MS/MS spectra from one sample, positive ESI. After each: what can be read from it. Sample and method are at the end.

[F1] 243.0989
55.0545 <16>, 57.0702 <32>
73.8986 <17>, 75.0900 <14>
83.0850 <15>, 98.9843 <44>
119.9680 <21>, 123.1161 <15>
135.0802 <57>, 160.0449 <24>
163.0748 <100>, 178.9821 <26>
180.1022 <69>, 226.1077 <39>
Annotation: C8H20O6P+; most likely C8H19O6P as [M+H]+. No structure assigned. Much of the strong signal is not assigned to this ion. The spectrum may be mixed. Retention time: 380 s. Collision energy 40.

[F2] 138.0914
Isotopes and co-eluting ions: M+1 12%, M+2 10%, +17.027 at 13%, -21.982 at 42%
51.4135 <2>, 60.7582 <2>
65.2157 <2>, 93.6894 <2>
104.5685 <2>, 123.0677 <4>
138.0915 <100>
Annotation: Composition C8H12NO+; not identified further. A better scan would help confirm this. Retention time: 305 s. Collision energy 40.

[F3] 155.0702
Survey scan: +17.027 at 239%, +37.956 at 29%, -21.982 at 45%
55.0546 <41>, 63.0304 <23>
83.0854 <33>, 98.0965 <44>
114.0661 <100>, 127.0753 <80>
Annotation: Best ion formula, uncertain: C8H11O3+. This spectrum alone may not be enough to confirm it. Retention time: 378 s. Collision energy 40.

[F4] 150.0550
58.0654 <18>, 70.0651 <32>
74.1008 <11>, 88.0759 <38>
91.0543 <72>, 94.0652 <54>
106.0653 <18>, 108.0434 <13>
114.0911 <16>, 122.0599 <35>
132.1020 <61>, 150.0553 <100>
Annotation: Composition C8H8NO2+; not identified further. The spectrum may be mixed. Retention time: 309 s. Collision energy 40.

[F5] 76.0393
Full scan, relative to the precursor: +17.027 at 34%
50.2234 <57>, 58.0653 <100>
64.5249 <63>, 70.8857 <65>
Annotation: Composition C2H6NO2+; not identified further. A better scan would help confirm this. Much of the strong signal is not assigned to this ion. Retention time: 319 s. Collision energy 40.

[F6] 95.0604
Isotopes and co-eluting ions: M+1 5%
54.0342 <100> C3H4N+ (loss of C2H3N), 95.0603 <37> C5H7N2+ (precursor)
Annotation: Composition C5H7N2+; not identified further. A better scan would help confirm this. (p = 0.96). Retention time: 366 s. Collision energy 40.

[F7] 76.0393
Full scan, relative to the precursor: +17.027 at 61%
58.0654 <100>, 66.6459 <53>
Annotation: Best ion formula, uncertain: C2H6NO2+. A better scan would help confirm this. Much of the strong signal is not assigned to this ion. Retention time: 378 s. Collision energy 40.

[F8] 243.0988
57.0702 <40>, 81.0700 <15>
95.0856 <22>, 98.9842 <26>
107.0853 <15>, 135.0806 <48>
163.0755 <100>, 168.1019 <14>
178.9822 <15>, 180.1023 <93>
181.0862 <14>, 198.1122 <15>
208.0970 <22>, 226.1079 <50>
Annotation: C8H20O6P+; most likely C8H19O6P as [M+H]+. No structure assigned. Much of the strong signal is not assigned to this ion. The spectrum may be mixed. Retention time: 327 s. Collision energy 40.

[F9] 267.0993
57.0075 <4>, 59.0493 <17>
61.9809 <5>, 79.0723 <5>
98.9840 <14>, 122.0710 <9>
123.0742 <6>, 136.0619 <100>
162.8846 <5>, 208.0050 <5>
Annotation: Formula candidates: C13H11N6O+, score 0.19. Small ions: 122.0710 C6H8N3+, 59.0493 C3H7O+. The spectrum may be mixed. Retention time: 329 s. Collision energy 40.

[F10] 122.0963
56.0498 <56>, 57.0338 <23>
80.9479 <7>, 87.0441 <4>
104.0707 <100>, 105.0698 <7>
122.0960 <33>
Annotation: Composition C8H12N+; not identified further. The spectrum may be mixed. Retention time: 334 s. Collision energy 40.

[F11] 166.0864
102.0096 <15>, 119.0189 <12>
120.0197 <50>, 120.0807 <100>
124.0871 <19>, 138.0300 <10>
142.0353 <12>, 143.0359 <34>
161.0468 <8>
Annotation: Tentatively Phenylalanine, NC(Cc1ccccc1)C(=O)O or a related isomer (C9H11NO2, [M+H]+). The spectrum may be mixed. Retention time: 346 s. Collision energy 40.

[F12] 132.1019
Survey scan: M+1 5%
69.0701 <7> C5H9+ (loss of CH5NO2), 86.0965 <100> C5H12N+ (loss of CH2O2)
Annotation: Tentatively Isoleucine, CCC(C)C(N)C(=O)O or a related isomer (C6H13NO2, [M+H]+). Class: Carboxylic acids and derivatives. (p = 0.53). Retention time: 347 s. Collision energy 40.
Possible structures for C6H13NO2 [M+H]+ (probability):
- Isoleucine, CCC(C)C(N)C(=O)O: 0.32
- Leucine, CC(C)CC(N)C(=O)O: 0.09
- Norleucine, CCCCC(N)C(=O)O: 0.03
- none of these: 0.56

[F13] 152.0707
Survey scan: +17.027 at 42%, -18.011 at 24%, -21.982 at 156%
81.0997 <14>, 90.0310 <18>
107.0493 <24> C7H7O+ (loss of CH3NO), 134.0601 <100> C8H8NO+ (loss of H2O)
152.0708 <34> C8H10NO2+ (precursor)
Annotation: C8H10NO2+; most likely C8H9NO2 as [M+H]+. No structure assigned. (p = 0.77). Retention time: 342 s. Collision energy 40.
Possible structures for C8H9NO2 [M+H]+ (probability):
- N-Methylanthranilic Acid, CNc1ccccc1C(=O)O: 0.27
- 2-Amino-3-methylbenzoic acid, Cc1cccc(C(=O)O)c1N: 0.04
- none of these: 0.69

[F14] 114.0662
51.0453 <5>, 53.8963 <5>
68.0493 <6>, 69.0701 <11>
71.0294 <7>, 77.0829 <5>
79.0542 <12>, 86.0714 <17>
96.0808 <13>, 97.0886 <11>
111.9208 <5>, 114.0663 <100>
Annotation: C4H8N3O+; most likely C4H7N3O as [M+H]+. No structure assigned. The spectrum may be mixed. Retention time: 337 s. Collision energy 40.

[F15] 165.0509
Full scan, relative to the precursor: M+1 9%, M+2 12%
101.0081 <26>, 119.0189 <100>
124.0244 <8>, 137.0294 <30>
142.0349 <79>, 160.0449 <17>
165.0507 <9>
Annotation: Reads as magnesium adduct ion (MgC6H9N2O2+). (p = 0.76). Retention time: 370 s. Collision energy 40.

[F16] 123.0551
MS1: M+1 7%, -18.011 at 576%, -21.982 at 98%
80.0494 <9> C5H6N+ (loss of HNCO), 93.0691 <1>
96.0444 <2> C5H6NO+ (loss of HCN), 123.0553 <100> C6H7N2O+ (precursor)
Annotation: Tentatively Nicotinamide, NC(=O)c1cccnc1 or a related isomer (C6H6N2O, [M+H]+). (p = 0.51). Retention time: 390 s. Collision energy 40.
Possible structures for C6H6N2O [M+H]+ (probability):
- Nicotinamide, NC(=O)c1cccnc1: 0.50
- Isonicotinamide, NC(=O)c1ccncc1: 0.15
- none of these: 0.35

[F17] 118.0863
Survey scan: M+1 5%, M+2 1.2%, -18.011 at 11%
55.0546 <9> C4H7+ (loss of CH5NO2), 72.0809 <100> C4H10N+ (loss of CH2O2)
Annotation: Composition C5H12NO2+; not identified further. Class: Carboxylic acids and derivatives. (p = 1.00). Retention time: 303 s. Collision energy 40.

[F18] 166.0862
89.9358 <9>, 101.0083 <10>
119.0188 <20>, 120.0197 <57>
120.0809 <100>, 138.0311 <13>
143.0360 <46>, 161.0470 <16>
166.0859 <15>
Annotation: Tentatively Phenylalanine, NC(Cc1ccccc1)C(=O)O or a related isomer (C9H11NO2, [M+H]+). The spectrum may be mixed. Retention time: 372 s. Collision energy 40.

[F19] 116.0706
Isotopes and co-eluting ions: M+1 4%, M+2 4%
70.0652 <100> C4H8N+ (loss of CH2O2), 116.0706 <31> C5H10NO2+ (precursor)
Annotation: [M+H]+ of C5H9NO2; probably Proline, O=C(O)C1CCCN1 or a near isomer. Class: Carboxylic acids and derivatives. (p = 0.84). Retention time: 341 s. Collision energy 40.
Possible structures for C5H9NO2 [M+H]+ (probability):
- Proline, O=C(O)C1CCCN1: 0.49
- none of these: 0.51

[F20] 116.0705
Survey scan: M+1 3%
70.0653 <100> C4H8N+ (loss of CH2O2), 116.0707 <28> C5H10NO2+ (precursor)
Annotation: [M+H]+ of C5H9NO2; probably Proline, O=C(O)C1CCCN1 or a near isomer. Class: Carboxylic acids and derivatives. (p = 0.84). Retention time: 377 s. Collision energy 40.
Possible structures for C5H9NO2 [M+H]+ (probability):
- Proline, O=C(O)C1CCCN1: 0.49
- none of these: 0.51

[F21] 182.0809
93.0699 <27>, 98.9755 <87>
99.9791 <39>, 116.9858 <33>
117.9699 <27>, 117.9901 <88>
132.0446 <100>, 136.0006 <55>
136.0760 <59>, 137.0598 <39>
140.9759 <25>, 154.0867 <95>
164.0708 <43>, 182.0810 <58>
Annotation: Best ion formula, uncertain: C9H12NO3+. A better scan would help confirm this. The spectrum may be mixed. Retention time: 332 s. Collision energy 40.

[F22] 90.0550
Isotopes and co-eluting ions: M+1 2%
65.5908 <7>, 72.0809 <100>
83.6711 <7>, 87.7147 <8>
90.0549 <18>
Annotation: Composition C3H8NO2+; not identified further. A better scan would help confirm this. Much of the strong signal is not assigned to this ion. Retention time: 325 s. Collision energy 40.

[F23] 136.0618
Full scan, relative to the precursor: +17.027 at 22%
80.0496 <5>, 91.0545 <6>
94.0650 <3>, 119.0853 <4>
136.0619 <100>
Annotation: Best ion formula, uncertain: C5H6N5+. May be an in-source fragment. Retention time: 336 s. Collision energy 40.

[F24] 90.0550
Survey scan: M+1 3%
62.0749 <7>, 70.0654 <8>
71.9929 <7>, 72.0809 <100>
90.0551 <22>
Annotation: Composition C3H8NO2+; not identified further. Much of the strong signal is not assigned to this ion. Retention time: 314 s. Collision energy 40.

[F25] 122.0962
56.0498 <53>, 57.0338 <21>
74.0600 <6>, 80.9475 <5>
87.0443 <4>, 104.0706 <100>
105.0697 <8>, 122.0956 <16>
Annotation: Composition C8H12N+; not identified further. The spectrum may be mixed. Retention time: 380 s. Collision energy 40.

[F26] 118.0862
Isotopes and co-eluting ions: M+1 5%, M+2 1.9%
55.0546 <10> C4H7+ (loss of CH5NO2), 72.0808 <100> C4H10N+ (loss of CH2O2)
Annotation: Composition C5H12NO2+; not identified further. Class: Carboxylic acids and derivatives. (p = 1.00). Retention time: 363 s. Collision energy 40.

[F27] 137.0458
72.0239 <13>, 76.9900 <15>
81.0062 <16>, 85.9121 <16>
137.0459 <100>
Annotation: Best ion formula, uncertain: C5H5N4O+. The spectrum may be mixed. Retention time: 344 s. Collision energy 40.

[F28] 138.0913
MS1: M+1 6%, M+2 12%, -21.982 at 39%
85.8725 <2>, 103.0544 <3> C8H7+ (loss of H2O + NH3)
121.0651 <3> C8H9O+ (loss of NH3), 123.0680 <4> C7H9NO+•
138.0915 <100> C8H12NO+ (precursor)
Annotation: C8H12NO+; most likely C8H11NO as [M+H]+. No structure assigned. (p = 0.76). Retention time: 317 s. Collision energy 40.
Possible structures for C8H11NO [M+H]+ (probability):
- 2-Methoxy-5-methylaniline, COc1ccc(C)cc1N: 0.34
- 3-amino-4,4-dimethylcyclohexa-2,5-dien-1-one, CC1(C)C=CC(=O)C=C1N: 0.09
- Tyramine, NCCc1ccc(O)cc1: 0.06
- none of these: 0.51

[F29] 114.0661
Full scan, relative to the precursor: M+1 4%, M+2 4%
72.0445 <1> C3H6NO+ (loss of CH2N2), 86.0713 <14> C3H8N3+ (loss of CO)
114.0663 <100> C4H8N3O+ (precursor)
Annotation: Tentatively Creatinine, CN1CC(=O)NC1=N or a related isomer (C4H7N3O, [M+H]+). (p = 0.68). Retention time: 385 s. Collision energy 40.
Possible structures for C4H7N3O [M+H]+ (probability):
- Creatinine, CN1CC(=O)NC1=N: 0.34
- none of these: 0.66

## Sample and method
Organism: Mus musculus
MS platform: Thermo Q Exactive Plus Orbitrap
Sample: genotype: wild type; material: bone marrow-derived macrophages; treatment: untreated; chromatography: HILIC; XBridge Amide (100 x 4.6mm, 3.5um)
Title: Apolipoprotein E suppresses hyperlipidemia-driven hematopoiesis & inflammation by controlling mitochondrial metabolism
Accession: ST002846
